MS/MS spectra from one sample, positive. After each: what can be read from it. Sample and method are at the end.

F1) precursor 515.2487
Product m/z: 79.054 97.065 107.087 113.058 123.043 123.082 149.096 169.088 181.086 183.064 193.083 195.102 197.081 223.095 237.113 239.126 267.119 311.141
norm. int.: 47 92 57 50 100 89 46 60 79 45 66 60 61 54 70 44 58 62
annotation: [C6H7+] [C6H9O+] - - - - [C10H13O+] - - [C9H11O4+] [C7H9N6O+] - - [C12H15O4+] - - - -
-> Best ion formula, uncertain: C21H35N6O9+. The call may need more than this one scan. Elutes at 4.7 min.

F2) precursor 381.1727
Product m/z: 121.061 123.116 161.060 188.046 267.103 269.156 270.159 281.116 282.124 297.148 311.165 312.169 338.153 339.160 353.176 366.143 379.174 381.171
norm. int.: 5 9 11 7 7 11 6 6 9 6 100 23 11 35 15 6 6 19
annotation: - [C9H15+] [C10H9O2+] - [C17H15O3+] - - [C18H17O3+] - [C19H21O3+ (C4H4O2 lost)] [C20H23O3+ (C3H2O2 lost)] - - [C21H23O4+ (C2H2O lost)] [C22H25O4+ (CO lost)] - - [C23H25O5+ (precursor)]
-> Ion C23H25O5+, likely [M+H]+ of C23H24O5; structure open. Elutes at 5.4 min.
Possible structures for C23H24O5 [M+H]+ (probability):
rotiorin, CCC(C)C=C(C)C=CC1=CC2=CC3=C(C(C)=O)C(=O)OC3(C)C(=O)C2=CO1: 0.35
CCC(C)C=C(C)C=CC1=CC2=CC(=O)C3(C)OC(=O)C(C(C)=O)=C3C2=CO1: 0.20
other: 0.45

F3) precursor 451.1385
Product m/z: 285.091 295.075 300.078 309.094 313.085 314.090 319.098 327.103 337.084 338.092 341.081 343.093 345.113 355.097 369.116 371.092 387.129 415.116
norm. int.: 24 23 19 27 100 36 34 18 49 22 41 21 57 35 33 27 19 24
annotation: [C20H13O2+] - - [C15H17O7+] [C21H13O3+] - [C20H15O4+] [C22H15O3+] [C23H13O3+] - [C22H13O4+] [C22H15O4+] [C22H17O4+] [C23H15O4+ (C2H8O4 lost)] - [C23H15O5+ (C2H8O3 lost)] - [C25H19O6+ (2 H2O lost)]
-> Best ion formula, uncertain: C25H23O8+. Elutes at 2.8 min.

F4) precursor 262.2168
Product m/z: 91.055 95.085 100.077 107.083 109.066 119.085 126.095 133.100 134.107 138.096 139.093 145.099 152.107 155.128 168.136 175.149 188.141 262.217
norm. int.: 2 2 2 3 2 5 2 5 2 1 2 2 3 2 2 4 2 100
annotation: [C7H7+] [C7H11+] [C5H10NO+] - - [C9H11+] - [C10H13+] - - - - [C9H14NO+] - - [C13H19+ (C4H9NO lost)] - [C17H28NO+ (precursor)]
-> Ion C17H28NO+, likely [M+H]+ of C17H27NO; structure open. Elutes at 3.4 min.
Possible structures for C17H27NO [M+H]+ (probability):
Cryptophorine, CCC=CC=CC=CC=CC1CCC(O)C(C)N1C: 0.21
other: 0.79

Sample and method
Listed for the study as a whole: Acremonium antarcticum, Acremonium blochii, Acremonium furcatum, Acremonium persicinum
Acquired on: impact HD
Preparation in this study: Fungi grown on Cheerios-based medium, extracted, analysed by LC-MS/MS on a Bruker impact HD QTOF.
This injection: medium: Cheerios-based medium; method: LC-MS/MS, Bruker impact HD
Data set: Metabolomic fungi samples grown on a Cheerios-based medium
